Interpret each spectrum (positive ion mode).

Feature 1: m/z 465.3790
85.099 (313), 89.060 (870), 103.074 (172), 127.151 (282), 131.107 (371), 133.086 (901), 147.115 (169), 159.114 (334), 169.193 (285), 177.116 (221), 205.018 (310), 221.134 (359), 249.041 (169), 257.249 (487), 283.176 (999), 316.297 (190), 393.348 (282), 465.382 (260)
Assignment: Likely formula C25H52O7 ([M+H]+, ion C25H53O7+). Eluted at 403 s.

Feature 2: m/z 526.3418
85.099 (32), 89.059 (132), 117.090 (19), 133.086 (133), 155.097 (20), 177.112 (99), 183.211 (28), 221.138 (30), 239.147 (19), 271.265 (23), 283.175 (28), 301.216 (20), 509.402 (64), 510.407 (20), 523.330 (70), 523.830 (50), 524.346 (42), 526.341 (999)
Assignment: Fragments with one fitting formula: 133.086 C6H13O3+, 89.059 C4H9O2+. Eluted at 406 s.

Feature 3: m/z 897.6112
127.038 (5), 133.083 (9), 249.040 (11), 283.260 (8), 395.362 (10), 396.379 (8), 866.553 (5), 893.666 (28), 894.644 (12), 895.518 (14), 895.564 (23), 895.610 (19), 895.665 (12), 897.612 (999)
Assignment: Tentative composition C44H90NaO16+. Another ion of the same compound would help confirm this. Eluted at 418 s.

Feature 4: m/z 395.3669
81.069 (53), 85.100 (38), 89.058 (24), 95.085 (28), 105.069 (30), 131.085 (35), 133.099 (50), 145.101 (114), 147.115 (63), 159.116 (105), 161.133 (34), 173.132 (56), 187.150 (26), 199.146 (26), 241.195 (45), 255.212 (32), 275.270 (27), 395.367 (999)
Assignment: Composition C29H47+; not identified further. A better scan would help confirm this. Confidence 0.93. Eluted at 413 s.
Peak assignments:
  395.367 C29H47+ (precursor)
  241.195 C18H25+
  173.132 C13H17+
  159.116 C12H15+
  145.101 C11H13+
  131.085 C10H11+
  105.069 C8H9+
  95.085 C7H11+
  85.100 C6H13+
  81.069 C6H9+

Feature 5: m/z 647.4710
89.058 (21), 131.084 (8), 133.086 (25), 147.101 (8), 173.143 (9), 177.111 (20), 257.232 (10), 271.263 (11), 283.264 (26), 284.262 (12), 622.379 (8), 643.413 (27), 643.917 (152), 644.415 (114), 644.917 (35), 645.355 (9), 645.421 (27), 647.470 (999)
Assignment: Fragments with one fitting formula: 147.101 C7H15O3+, 133.086 C6H13O3+. Eluted at 411 s.

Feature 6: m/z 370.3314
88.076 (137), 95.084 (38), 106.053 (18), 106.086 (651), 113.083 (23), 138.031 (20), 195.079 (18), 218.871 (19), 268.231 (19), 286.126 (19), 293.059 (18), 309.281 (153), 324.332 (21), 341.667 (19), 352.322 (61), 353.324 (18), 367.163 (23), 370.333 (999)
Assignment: Candidate ion formulas, none certain: C22H44NO3+ (score 0.51, explains 30%). Top candidate: [M+H]+ of C22H43NO3. Under C22H44NO3+: fragment formulas: 106.086 C4H12NO2+, 88.076 C4H10NO+. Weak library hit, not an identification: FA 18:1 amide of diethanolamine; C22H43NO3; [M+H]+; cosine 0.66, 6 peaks. Eluted at 399 s.

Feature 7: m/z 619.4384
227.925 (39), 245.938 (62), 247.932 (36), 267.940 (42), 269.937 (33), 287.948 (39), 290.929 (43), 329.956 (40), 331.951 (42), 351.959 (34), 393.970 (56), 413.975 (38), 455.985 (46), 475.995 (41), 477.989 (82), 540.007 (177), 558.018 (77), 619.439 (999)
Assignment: Composition C31H64NaO10+; not identified further. Another ion of the same compound would help confirm this. Eluted at 397 s.

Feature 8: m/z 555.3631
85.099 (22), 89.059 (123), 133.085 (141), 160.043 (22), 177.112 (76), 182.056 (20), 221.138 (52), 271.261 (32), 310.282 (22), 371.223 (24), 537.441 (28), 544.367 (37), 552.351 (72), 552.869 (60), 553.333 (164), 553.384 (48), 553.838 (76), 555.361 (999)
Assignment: Fragments with one fitting formula: 89.059 C4H9O2+. Eluted at 414 s.

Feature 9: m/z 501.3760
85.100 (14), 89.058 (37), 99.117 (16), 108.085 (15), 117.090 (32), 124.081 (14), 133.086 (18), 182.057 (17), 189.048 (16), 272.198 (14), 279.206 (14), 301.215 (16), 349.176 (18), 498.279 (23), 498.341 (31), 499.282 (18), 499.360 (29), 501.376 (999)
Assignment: Tentative composition C26H54NaO7+. A better scan would help confirm this. Eluted at 399 s.

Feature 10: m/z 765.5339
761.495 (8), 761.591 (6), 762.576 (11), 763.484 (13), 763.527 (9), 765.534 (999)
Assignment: Tentative composition C38H78NaO13+. Another ion of the same compound would help confirm this. Eluted at 414 s.

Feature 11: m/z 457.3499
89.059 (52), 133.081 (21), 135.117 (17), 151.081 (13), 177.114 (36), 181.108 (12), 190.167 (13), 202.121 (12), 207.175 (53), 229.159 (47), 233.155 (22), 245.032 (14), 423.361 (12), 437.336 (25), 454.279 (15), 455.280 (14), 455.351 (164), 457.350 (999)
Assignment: Fragments with one fitting formula: 135.117 C10H15+, 89.059 C4H9O2+. Eluted at 401 s.

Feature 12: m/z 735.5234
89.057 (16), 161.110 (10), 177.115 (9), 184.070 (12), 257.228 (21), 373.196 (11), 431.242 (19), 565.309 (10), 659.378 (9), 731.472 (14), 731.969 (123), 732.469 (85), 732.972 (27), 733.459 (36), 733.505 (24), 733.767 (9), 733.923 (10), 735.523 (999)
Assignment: Tentative composition C37H76NaO12+. Another ion of the same compound would help confirm this. Eluted at 406 s.

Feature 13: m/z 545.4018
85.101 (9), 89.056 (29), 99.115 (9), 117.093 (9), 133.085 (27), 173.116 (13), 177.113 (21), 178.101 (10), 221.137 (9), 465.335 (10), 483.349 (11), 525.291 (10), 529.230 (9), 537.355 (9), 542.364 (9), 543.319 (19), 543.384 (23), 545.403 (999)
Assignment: Tentative composition C30H57O8+. A better scan would help confirm this. Eluted at 400 s.

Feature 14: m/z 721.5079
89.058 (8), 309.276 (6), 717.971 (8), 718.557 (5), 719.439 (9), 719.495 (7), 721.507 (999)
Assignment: Tentative composition C36H74NaO12+. Another ion of the same compound would help confirm this. Eluted at 414 s.

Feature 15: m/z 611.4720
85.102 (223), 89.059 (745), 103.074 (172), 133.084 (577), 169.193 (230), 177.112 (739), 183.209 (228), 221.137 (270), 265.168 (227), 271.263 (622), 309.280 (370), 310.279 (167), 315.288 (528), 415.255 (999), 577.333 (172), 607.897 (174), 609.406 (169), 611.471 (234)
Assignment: Tentative composition C32H67O10+. A better scan would help confirm this. Eluted at 418 s.

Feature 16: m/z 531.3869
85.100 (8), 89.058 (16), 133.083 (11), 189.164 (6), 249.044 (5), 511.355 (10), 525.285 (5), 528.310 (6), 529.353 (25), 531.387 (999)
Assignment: Tentative composition C27H56NaO8+. A better scan would help confirm this. Eluted at 400 s.

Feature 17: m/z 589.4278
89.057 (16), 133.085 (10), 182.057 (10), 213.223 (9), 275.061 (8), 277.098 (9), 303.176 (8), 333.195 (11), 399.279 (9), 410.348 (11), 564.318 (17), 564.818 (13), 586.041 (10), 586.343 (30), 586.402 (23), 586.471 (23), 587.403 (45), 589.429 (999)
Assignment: Tentative composition C30H62NaO9+. A better scan would help confirm this. Eluted at 398 s.

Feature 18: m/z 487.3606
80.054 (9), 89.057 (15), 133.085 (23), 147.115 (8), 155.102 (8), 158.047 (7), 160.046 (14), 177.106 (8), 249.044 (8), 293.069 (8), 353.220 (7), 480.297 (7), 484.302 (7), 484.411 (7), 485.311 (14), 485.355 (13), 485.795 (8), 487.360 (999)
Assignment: Tentative composition C25H52NaO7+. A better scan would help confirm this. Eluted at 401 s.

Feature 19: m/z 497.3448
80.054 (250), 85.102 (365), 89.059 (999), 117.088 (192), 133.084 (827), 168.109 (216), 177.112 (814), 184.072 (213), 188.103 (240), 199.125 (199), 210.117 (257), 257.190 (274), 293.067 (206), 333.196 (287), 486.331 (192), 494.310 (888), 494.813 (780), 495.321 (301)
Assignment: Tentative composition C28H49O7+. A better scan would help confirm this. Eluted at 397 s.

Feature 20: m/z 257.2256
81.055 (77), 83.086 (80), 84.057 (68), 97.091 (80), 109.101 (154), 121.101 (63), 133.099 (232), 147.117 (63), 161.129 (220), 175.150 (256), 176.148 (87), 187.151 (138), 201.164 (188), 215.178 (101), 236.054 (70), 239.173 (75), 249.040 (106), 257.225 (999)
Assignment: Tentative composition C19H29+. A better scan would help confirm this. Eluted at 408 s.

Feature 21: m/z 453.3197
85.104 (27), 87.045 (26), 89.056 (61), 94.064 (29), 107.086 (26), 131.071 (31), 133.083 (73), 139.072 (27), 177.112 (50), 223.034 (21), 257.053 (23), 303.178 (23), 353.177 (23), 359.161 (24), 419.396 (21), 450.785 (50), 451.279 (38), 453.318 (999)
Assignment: Fragments with one fitting formula: 107.086 C8H11+, 94.064 C6H8N+. Eluted at 397 s.

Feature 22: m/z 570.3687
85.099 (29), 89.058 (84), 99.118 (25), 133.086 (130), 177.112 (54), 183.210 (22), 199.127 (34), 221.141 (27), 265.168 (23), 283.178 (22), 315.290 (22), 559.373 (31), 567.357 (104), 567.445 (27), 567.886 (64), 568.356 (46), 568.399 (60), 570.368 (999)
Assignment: Fragments with one fitting formula: 133.086 C6H13O3+. Eluted at 403 s.

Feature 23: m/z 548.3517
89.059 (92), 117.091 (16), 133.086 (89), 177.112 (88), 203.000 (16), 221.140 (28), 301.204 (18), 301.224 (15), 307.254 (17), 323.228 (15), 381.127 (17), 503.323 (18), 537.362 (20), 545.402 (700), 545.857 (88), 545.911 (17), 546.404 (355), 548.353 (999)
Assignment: Fragments with one fitting formula: 133.086 C6H13O3+, 89.059 C4H9O2+. Eluted at 406 s.

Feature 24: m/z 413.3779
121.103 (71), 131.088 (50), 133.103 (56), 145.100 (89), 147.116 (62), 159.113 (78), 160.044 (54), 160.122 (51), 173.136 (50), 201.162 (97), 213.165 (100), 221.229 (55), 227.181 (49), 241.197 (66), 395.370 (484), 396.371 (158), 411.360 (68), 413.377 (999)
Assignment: Composition C29H49O+; not identified further. Eluted at 401 s.

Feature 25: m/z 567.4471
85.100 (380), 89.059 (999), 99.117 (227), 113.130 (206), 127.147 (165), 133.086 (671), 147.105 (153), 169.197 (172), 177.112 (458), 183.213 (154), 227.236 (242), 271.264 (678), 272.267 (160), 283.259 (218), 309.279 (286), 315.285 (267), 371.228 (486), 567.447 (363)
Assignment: Tentative composition C30H63O9+. A better scan would help confirm this. Eluted at 419 s.
